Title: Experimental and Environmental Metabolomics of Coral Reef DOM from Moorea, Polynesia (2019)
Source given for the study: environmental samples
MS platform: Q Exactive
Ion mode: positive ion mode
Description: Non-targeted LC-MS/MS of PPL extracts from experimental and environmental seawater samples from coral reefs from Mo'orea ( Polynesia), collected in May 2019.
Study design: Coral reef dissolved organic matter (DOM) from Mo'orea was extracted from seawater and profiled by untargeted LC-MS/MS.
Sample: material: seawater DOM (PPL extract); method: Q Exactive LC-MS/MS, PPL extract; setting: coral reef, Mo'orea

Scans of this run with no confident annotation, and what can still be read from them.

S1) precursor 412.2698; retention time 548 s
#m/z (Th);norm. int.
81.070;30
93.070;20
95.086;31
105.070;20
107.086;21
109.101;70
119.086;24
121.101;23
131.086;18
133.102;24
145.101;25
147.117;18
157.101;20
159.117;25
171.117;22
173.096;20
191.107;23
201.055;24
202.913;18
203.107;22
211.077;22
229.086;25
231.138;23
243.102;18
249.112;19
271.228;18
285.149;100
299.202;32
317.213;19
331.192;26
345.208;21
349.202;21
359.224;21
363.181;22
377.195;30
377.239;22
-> Tentative composition C22H38NO6+. Confidence 0.58.
Fragment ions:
81.070 = C6H9+
93.070 = C7H9+
95.086 = C7H11+
105.070 = C8H9+
107.086 = C8H11+
109.101 = C8H13+
119.086 = C9H11+
121.101 = C9H13+
131.086 = C10H11+
133.102 = C10H13+
145.101 = C11H13+
147.117 = C11H15+
157.101 = C12H13+
159.117 = C12H15+
171.117 = C13H15+
173.096 = C12H13O+
191.107 = C12H15O2+
201.055 = C12H9O3+
203.107 = C13H15O2+
211.077 = C14H11O2+
271.228 = C16H31O3+
349.202 = C20H29O5+ (C2H9NO lost)

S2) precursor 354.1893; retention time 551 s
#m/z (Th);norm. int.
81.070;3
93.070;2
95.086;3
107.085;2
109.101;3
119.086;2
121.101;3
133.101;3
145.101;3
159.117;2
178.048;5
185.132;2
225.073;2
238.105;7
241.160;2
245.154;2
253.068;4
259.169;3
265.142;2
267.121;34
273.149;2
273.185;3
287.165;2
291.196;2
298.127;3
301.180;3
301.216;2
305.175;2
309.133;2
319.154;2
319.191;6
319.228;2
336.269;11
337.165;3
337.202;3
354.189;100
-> C16H29NNaO6+; most likely C16H29NO6 as [M+Na]+. No structure assigned. Confidence 0.88.
Fragment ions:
81.070 = C6H9+
93.070 = C7H9+
95.086 = C7H11+
107.085 = C8H11+
109.101 = C8H13+
119.086 = C9H11+
121.101 = C9H13+
133.101 = C10H13+
145.101 = C11H13+
159.117 = C12H15+
178.048 = C7H9NNaO3+
185.132 = C14H17+
225.073 = C9H14NaO5+
238.105 = C10H17NNaO4+
253.068 = C10H14NaO6+
265.142 = C13H22NaO4+ (C3H7NO2 lost)
267.121 = C12H20NaO5+ (C4H9NO lost)
298.127 = C12H21NNaO6+ (C4H8 lost)
354.189 = precursor

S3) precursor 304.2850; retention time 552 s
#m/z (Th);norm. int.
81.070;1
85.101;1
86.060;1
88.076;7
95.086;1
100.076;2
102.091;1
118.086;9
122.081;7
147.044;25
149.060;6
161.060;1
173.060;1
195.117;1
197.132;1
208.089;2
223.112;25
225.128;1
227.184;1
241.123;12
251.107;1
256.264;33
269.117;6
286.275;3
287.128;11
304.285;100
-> C17H38NO3+; most likely C17H37NO3 as [M+H]+. No structure assigned.

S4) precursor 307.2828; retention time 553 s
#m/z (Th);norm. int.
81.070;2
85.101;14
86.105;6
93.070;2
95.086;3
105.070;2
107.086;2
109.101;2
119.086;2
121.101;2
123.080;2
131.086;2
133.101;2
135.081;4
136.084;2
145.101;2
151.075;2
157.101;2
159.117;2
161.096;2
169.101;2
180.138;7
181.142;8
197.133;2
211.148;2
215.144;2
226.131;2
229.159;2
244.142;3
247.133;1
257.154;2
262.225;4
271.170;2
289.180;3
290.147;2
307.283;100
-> Ion formula C20H36NO+; adduct and structure open. What was isolated is the M+1 isotope of that ion. Confidence 0.96.

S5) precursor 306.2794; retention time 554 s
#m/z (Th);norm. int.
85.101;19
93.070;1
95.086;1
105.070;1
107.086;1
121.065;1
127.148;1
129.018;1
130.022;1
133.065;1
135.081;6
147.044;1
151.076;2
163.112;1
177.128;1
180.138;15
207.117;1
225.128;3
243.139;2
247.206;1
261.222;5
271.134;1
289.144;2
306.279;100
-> C20H36NO+; most likely C20H35NO as [M+H]+. No structure assigned. Confidence 0.72.
Fragment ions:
85.101 = C6H13+
93.070 = C7H9+
105.070 = C8H9+
127.148 = C9H19+
135.081 = C9H11O+
163.112 = C11H15O+
177.128 = C12H17O+
180.138 = C11H18NO+
261.222 = C18H29O+ (C2H7N lost)
306.279 = precursor

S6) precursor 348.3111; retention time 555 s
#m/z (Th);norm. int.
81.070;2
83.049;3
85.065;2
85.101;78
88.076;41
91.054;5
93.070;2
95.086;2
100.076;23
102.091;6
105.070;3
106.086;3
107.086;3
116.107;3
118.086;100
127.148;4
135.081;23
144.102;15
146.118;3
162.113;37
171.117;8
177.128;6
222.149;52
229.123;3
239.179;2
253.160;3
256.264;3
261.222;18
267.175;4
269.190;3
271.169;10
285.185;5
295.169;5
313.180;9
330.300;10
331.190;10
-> C19H42NO4+; most likely C19H41NO4 as [M+H]+. No structure assigned. Confidence 0.87.
Fragment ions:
85.101 = C6H13+
88.076 = C4H10NO+
91.054 = C7H7+
100.076 = C5H10NO+
102.091 = C5H12NO+
118.086 = C5H12NO2+
135.081 = C9H11O+
144.102 = C7H14NO2+
162.113 = C7H16NO3+
177.128 = C12H17O+
330.300 = C19H40NO3+ (H2O lost)
Possible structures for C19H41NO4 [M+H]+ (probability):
0.27 1-[bis(2-hydroxyethyl)amino]-3-dodecoxypropan-2-ol, CCCCCCCCCCCCOCC(O)CN(CCO)CCO
0.73 other

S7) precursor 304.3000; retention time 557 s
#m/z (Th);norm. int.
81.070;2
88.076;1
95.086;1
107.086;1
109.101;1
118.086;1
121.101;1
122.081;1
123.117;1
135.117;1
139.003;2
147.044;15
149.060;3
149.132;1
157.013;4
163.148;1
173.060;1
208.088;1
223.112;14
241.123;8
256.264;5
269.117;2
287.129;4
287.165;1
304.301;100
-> Tentative composition C21H38N+. This scan alone may not settle the call.

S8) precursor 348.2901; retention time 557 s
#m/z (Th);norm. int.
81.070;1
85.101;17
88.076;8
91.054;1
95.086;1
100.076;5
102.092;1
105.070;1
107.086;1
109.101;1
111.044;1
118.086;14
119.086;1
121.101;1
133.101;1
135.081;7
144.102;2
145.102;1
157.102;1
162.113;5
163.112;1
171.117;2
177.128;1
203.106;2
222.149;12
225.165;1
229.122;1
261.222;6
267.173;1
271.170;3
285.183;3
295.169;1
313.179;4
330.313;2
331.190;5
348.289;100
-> Tentative composition C22H38NO2+. Confidence 0.79.
Fragment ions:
81.070 = C6H9+
85.101 = C6H13+
88.076 = C4H10NO+
91.054 = C7H7+
95.086 = C7H11+
100.076 = C5H10NO+
102.092 = C5H12NO+
105.070 = C8H9+
107.086 = C8H11+
109.101 = C8H13+
111.044 = C6H7O2+
118.086 = C5H12NO2+
119.086 = C9H11+
121.101 = C9H13+
133.101 = C10H13+
135.081 = C9H11O+
144.102 = C7H14NO2+
145.102 = C11H13+
157.102 = C12H13+
163.112 = C11H15O+
171.117 = C13H15+
177.128 = C12H17O+
222.149 = C13H20NO2+
261.222 = C18H29O+ (C4H9NO lost)
348.289 = precursor

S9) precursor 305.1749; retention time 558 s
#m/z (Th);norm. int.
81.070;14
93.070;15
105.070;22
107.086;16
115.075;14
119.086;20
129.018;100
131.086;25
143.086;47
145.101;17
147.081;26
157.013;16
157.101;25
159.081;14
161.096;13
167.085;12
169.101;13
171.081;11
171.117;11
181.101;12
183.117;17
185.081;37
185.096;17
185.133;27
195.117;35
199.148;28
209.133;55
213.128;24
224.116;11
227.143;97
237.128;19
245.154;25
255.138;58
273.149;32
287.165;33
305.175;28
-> Ion formula C18H25O4+; adduct and structure open. This scan alone may not settle the call. Confidence 0.95.
Fragment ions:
81.070 = C6H9+
93.070 = C7H9+
105.070 = C8H9+
107.086 = C8H11+
115.075 = C6H11O2+
119.086 = C9H11+
129.018 = C5H5O4+
131.086 = C10H11+
143.086 = C11H11+
145.101 = C11H13+
147.081 = C10H11O+
157.101 = C12H13+
159.081 = C11H11O+
161.096 = C11H13O+
167.085 = C13H11+
169.101 = C13H13+
171.081 = C12H11O+
171.117 = C13H15+
183.117 = C14H15+
185.081 = C9H13O4+
185.096 = C13H13O+
185.133 = C14H17+
195.117 = C15H15+
199.148 = C15H19+
209.133 = C16H17+ (C2H8O4 lost)
213.128 = C15H17O+ (C3H8O3 lost)
227.143 = C16H19O+ (C2H6O3 lost)
237.128 = C17H17O+ (CH8O3 lost)
245.154 = C16H21O2+ (C2H4O2 lost)
255.138 = C17H19O2+ (CH6O2 lost)
273.149 = C17H21O3+ (CH4O lost)
287.165 = C18H23O3+ (H2O lost)
305.175 = precursor

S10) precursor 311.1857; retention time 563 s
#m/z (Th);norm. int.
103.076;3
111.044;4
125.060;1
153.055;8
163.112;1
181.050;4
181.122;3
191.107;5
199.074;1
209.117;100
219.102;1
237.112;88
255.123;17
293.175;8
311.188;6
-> C17H27O5+; most likely C17H26O5 as [M+H]+. No structure assigned. Confidence 0.83.
Fragment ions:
153.055 = C8H9O3+
181.050 = C9H9O4+
191.107 = C12H15O2+
209.117 = C12H17O3+
237.112 = C13H17O4+ (C4H10O lost)
255.123 = C13H19O5+ (C4H8 lost)
293.175 = C17H25O4+ (H2O lost)
311.188 = precursor

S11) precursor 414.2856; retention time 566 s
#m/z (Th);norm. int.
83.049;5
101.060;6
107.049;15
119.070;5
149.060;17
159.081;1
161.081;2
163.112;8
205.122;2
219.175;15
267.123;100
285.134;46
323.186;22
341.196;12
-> Ion formula C22H40NO6+; adduct and structure open. Much of the strong signal is not assigned to this ion.

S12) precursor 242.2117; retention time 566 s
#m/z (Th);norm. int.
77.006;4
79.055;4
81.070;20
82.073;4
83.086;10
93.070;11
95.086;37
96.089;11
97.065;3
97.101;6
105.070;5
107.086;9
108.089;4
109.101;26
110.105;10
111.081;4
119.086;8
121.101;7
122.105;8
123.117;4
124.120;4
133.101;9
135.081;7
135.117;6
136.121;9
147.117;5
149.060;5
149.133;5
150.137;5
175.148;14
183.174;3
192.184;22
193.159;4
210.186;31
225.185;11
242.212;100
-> C14H28NO2+; most likely C14H27NO2 as [M+H]+. No structure assigned. Confidence 0.87.
Fragment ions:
79.055 = C6H7+
81.070 = C6H9+
83.086 = C6H11+
93.070 = C7H9+
95.086 = C7H11+
97.065 = C6H9O+
97.101 = C7H13+
105.070 = C8H9+
107.086 = C8H11+
109.101 = C8H13+
111.081 = C7H11O+
119.086 = C9H11+
121.101 = C9H13+
123.117 = C9H15+
133.101 = C10H13+
147.117 = C11H15+ (C3H13NO2 lost)
149.133 = C11H17+ (C3H11NO2 lost)
175.148 = C13H19+ (CH9NO2 lost)
183.174 = C12H23O+ (C2H5NO lost)
193.159 = C13H21O+ (CH7NO lost)
210.186 = C13H24NO+ (CH4O lost)
225.185 = C14H25O2+ (NH3 lost)
242.212 = precursor
Possible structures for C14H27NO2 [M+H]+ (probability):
0.42 methyl (Z)-13-aminotridec-8-enoate, COC(=O)CCCCCCC=CCCCCN
0.58 other

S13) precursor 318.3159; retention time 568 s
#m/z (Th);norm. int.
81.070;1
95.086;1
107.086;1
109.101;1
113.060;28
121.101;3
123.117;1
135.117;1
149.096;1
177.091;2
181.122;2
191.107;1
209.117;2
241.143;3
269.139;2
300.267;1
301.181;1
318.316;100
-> Fragments with one fitting formula: 121.101 C9H13+, 113.060 C6H9O2+.

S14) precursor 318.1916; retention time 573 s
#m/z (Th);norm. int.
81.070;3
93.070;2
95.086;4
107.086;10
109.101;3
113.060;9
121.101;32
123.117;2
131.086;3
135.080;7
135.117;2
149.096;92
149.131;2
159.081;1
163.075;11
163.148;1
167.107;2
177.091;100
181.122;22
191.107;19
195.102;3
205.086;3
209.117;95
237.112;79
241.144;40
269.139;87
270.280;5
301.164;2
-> C15H28NO6+; most likely C15H24O6 as [M+NH4]+. No structure assigned. Confidence 1.00.
Fragment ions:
107.086 = C8H11+
113.060 = C6H9O2+
121.101 = C9H13+
135.080 = C9H11O+
149.096 = C10H13O+
163.075 = C10H11O2+
181.122 = C11H17O2+
191.107 = C12H15O2+
209.117 = C12H17O3+
237.112 = C13H17O4+ (C2H11NO2 lost)
241.144 = C13H21O4+ (C2H7NO2 lost)
269.139 = C14H21O5+ (CH7NO lost)

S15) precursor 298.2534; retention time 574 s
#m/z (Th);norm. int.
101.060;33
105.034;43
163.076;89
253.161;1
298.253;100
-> Tentative composition C21H32N+. May be an in-source fragment. Much of the strong signal is not assigned to this ion.

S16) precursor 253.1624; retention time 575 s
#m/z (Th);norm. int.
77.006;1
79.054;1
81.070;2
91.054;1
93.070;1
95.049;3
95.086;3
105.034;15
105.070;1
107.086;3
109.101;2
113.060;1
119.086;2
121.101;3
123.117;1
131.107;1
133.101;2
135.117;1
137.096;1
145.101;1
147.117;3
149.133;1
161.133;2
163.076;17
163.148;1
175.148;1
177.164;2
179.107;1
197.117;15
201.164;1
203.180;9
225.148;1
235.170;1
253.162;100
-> Tentative composition C15H25OS+. This scan alone may not settle the call. Confidence 0.83.
Fragment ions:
77.006 = C2H5OS+
81.070 = C6H9+
93.070 = C7H9+
95.049 = C6H7O+
95.086 = C7H11+
105.034 = C7H5O+
105.070 = C8H9+
107.086 = C8H11+
109.101 = C8H13+
119.086 = C9H11+
121.101 = C9H13+
123.117 = C9H15+
133.101 = C10H13+
135.117 = C10H15+
147.117 = C11H15+
149.133 = C11H17+
161.133 = C12H17+ (C3H8OS lost)
163.148 = C12H19+ (C3H6OS lost)
175.148 = C13H19+ (C2H6OS lost)
177.164 = C13H21+ (C2H4OS lost)
201.164 = C15H21+ (H4OS lost)
203.180 = C15H23+ (H2OS lost)
253.162 = precursor
